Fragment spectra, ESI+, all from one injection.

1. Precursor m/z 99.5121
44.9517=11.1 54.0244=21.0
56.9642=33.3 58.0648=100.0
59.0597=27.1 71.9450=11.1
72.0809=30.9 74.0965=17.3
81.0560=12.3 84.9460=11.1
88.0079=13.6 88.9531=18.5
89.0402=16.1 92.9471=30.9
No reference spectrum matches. No confident formula. RT 624 s.

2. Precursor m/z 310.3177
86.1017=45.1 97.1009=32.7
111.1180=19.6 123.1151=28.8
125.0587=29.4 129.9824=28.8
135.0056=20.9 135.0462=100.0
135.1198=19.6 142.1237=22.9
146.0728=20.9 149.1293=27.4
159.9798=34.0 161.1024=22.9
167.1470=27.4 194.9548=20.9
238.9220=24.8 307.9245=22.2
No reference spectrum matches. No confident formula. RT 603 s.

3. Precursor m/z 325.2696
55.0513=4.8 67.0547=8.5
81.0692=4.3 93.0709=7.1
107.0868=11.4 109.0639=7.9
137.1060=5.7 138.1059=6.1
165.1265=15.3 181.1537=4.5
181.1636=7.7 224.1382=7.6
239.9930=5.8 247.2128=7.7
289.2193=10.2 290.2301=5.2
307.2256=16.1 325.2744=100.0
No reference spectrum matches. No confident formula. RT 635 s.

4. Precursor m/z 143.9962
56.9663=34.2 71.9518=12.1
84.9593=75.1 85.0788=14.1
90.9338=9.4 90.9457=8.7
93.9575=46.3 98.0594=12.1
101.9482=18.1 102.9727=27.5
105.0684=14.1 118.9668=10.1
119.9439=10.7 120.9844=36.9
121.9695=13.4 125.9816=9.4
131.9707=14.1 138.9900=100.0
Reads as inorganic or metal-containing ion. RT 567 s.

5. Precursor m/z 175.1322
55.0536=47.0(C4H7+) 69.0707=26.8(C5H9+)
74.9346=12.2 76.9254=10.1
81.0709=12.8 90.9188=19.3
91.0507=11.0 92.8987=13.7
93.0695=9.2(C7H9+ (loss of C2H10O3)) 97.1014=100.0(C7H13+ (loss of C2H6O3))
98.1034=17.0 111.1165=11.9(C8H15+ (loss of CH2O2 + H2O))
143.9764=10.7 144.9357=9.5
152.0211=9.5 169.9499=16.1
170.0686=9.8 173.1328=10.1
Best ion formula, uncertain: C9H19O3+. RT 548 s.

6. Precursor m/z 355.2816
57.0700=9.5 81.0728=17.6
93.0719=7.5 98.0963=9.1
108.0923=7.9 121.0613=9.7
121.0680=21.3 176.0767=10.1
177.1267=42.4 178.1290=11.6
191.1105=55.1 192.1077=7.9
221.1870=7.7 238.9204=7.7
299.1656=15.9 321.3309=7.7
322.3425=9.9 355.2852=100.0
Best ion formula, uncertain: C21H39O4+. This scan alone may not settle the call. RT 617 s.

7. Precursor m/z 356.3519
57.0695=19.4(C4H9+) 83.0850=19.8(C6H11+)
95.0857=24.4(C7H11+) 97.0640=14.1(C6H9O+)
97.1006=33.0(C7H13+) 100.0757=17.8(C5H10NO+)
109.1012=14.1(C8H13+) 111.0808=10.9(C7H11O+)
111.1178=21.8(C8H15+) 114.0926=13.5
121.1026=12.8 135.1158=15.9
149.1329=14.7(C11H17+) 303.3057=10.5(C22H39+ (loss of 2 H2O + NH3))
321.3129=35.0 338.3410=100.0(C22H44NO+ (loss of H2O))
339.3434=20.1 339.3570=17.4
Ion C22H46NO2+, likely [M+H]+ of C22H45NO2; structure open. Class: Fatty Acyls. RT 627 s.

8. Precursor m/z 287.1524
134.0114=3.7 148.9640=4.0
168.0800=4.5(C12H10N+) 179.0741=11.5
180.0808=100.0(C13H10N+) 180.9309=3.3
181.0606=3.2 181.0868=49.6
182.0921=7.5 192.1517=7.3
195.0920=4.7(C13H11N2+ (loss of C7H8)) 203.1330=5.0
230.8884=3.5 230.8921=3.8
234.0645=4.6 235.9085=3.2
242.9556=5.3 271.1258=5.7
Best ion formula, uncertain: C20H19N2+. This scan alone may not settle the call. RT 608 s.

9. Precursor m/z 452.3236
89.0595=53.6(C4H9O2+) 101.0955=29.0(C6H13O+)
107.0698=17.0(C4H11O3+) 111.0433=18.0(C6H7O2+)
129.0548=10.9(C6H9O3+) 145.1226=65.3(C8H17O2+)
155.0705=100.0(C8H11O3+) 157.0860=25.8(C8H13O3+)
163.1332=99.7(C8H19O3+) 164.1348=12.4
173.0806=14.5(C8H13O4+) 217.1078=38.9(C10H17O5+)
255.1654=25.8 273.1684=25.7
291.1870=11.0 317.1953=52.7
317.2112=27.5 318.2032=12.0
Tentatively Bis[2-(2-butoxyethoxy)ethyl] hexandioate, CCCCOCCOCCOC(=O)CCCCC(=O)OCCOCCOCCCC (C22H42O8, [M+NH4]+). RT 579 s.
Ranked candidates for C22H42O8 [M+NH4]+: Bis[2-(2-butoxyethoxy)ethyl] hexandioate, CCCCOCCOCCOC(=O)CCCCC(=O)OCCOCCOCCCC 0.54; bis[2-(2-butoxyethoxy)ethyl] 2-propylpropanedioate, CCCCOCCOCCOC(=O)C(CCC)C(=O)OCCOCCOCCCC 0.03; something else 0.43

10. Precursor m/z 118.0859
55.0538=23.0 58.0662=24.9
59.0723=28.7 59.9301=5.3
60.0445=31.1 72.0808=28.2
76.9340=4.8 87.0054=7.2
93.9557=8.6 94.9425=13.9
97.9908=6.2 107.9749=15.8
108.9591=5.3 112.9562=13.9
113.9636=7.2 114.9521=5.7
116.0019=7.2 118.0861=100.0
The ion is C5H12NO2+. RT 609 s.

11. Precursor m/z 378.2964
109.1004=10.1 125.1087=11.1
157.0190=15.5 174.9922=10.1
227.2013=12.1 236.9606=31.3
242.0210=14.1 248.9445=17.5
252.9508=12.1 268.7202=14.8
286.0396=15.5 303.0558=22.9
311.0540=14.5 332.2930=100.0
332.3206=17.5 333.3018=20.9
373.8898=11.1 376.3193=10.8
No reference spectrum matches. No confident formula. Losses from the precursor: CH2O2 to 332.2930. RT 639 s.

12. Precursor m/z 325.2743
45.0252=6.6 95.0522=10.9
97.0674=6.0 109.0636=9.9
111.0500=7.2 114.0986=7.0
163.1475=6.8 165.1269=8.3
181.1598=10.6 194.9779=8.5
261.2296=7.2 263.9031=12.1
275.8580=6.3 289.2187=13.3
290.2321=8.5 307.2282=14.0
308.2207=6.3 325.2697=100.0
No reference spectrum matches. No confident formula. RT 635 s.

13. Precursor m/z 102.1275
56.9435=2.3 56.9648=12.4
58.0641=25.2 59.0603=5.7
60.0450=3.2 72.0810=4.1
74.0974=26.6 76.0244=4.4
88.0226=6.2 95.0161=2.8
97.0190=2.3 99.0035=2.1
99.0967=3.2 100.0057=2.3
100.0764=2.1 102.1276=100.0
The ion is C6H16N+. This scan alone may not settle the call. RT 588 s.

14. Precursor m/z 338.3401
55.0543=33.9(C4H7+) 57.0703=28.6(C4H9+)
81.0701=34.2(C6H9+) 83.0858=69.2(C6H11+)
95.0850=36.3(C7H11+) 97.0646=32.3(C6H9O+)
97.1005=86.5(C7H13+) 100.0754=27.1(C5H10NO+)
109.1012=46.4(C8H13+) 111.0808=28.7(C7H11O+)
111.1165=27.7(C8H15+) 114.0909=40.3(C6H12NO+)
121.1018=36.2(C9H13+) 125.1359=36.5
128.1082=32.6 283.1704=54.3
321.3253=33.5 338.3429=100.0(precursor)
Probably FA 22:1 amide, C22H43NO, as [M+H]+. RT 628 s.

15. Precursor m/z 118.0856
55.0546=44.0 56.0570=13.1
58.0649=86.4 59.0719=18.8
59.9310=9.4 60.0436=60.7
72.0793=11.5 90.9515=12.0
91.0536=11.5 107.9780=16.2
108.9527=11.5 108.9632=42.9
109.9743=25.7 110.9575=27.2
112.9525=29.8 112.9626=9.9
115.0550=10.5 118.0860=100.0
Best ion formula, uncertain: C5H12NO2+. RT 565 s.

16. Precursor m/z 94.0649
50.0146=2.5(C4H2+•) 51.0234=1.2(C4H3+ (loss of C2H5N))
52.0311=3.4 53.0392=4.8(C4H5+ (loss of C2H3N))
67.0524=1.6 68.0248=2.4
71.0279=1.3 77.0069=2.0
78.0330=10.1(C5H4N+ (loss of CH4)) 79.0413=1.0
80.9352=1.2 82.0172=5.4
87.9313=1.0 92.0524=1.6
94.0653=100.0(precursor)
The ion is C6H8N+. This scan alone may not settle the call. RT 630 s.

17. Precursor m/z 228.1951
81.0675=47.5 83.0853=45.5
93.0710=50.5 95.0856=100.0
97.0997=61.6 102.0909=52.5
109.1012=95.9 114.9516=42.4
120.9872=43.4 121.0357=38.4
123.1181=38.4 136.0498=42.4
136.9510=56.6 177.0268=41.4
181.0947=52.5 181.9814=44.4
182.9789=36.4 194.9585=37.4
The ion is C13H26NO2+. Much of the strong signal is not assigned to this ion. RT 594 s.

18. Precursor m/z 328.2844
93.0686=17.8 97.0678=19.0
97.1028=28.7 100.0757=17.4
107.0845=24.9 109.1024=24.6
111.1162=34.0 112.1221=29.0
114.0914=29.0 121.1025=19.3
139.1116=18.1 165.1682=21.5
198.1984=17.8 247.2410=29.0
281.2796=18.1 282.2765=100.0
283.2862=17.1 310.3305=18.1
The ion is C19H38NO3+. RT 613 s.

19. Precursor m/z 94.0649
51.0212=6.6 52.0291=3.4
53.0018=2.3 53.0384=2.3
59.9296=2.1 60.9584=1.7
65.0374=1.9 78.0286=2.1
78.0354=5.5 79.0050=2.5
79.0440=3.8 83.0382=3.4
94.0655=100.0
The ion is C6H8N+. This scan alone may not settle the call. RT 565 s.

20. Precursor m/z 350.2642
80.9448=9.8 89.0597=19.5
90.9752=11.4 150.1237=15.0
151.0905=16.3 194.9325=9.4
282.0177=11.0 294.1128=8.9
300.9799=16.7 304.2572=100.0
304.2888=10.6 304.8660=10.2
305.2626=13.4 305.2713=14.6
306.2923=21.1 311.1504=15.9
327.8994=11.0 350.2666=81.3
Best ion formula, uncertain: C19H37NNaO3+. This ion alone may not settle the call. RT 612 s.

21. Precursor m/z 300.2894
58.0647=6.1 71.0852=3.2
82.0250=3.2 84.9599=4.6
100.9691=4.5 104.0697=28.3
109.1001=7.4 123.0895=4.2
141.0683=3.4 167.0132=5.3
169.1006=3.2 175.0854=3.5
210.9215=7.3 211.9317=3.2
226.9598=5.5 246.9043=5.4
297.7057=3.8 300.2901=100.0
The ion is C18H38NO2+. RT 555 s.

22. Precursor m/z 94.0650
51.0226=11.1(C4H3+ (loss of C2H5N)) 52.0313=1.6
53.0385=4.0(C4H5+ (loss of C2H3N)) 59.9314=1.4
62.9277=2.1 65.0362=2.9
67.0434=1.7 67.0551=1.4(C5H7+ (loss of HCN))
77.0071=2.8 77.0382=5.7(C6H5+ (loss of NH3))
78.0035=1.7 78.0354=5.5
84.9943=1.4 92.0504=2.2
94.0650=100.0(precursor)
The ion is C6H8N+. This scan alone may not settle the call. RT 604 s.

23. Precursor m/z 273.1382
79.0540=8.9(C6H7+) 106.0625=21.0
106.0713=7.1 107.0732=8.3
154.0632=9.4 159.9980=7.6
166.0668=7.9 167.0722=62.2(C12H9N+•)
168.0693=10.1 168.0797=8.8
180.0797=100.0(C13H10N+ (loss of C6H7N)) 181.0859=64.9
182.1003=6.4 192.9194=6.4
228.8866=6.8 258.1245=9.9
271.1569=8.6 273.1388=38.5(precursor)
Best ion formula, uncertain: C19H17N2+. This scan alone may not settle the call. RT 588 s.

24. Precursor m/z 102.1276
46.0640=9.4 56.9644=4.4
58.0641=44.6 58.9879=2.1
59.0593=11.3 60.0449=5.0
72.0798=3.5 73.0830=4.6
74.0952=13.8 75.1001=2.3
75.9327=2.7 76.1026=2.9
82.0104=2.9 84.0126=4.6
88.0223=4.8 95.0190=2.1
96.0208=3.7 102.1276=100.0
The ion is C6H16N+. This scan alone may not settle the call. RT 636 s.

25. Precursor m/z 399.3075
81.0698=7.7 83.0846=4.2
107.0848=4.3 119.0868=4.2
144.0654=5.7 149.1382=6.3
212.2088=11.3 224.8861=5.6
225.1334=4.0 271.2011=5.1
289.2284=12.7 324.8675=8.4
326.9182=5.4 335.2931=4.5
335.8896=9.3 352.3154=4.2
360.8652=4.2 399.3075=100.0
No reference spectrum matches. No confident formula. Losses from the precursor: CH2O2 + H2O to 335.2931. RT 616 s.

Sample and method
MS platform: UHPLC-ESI-MS qTof
Run type: blank
Study: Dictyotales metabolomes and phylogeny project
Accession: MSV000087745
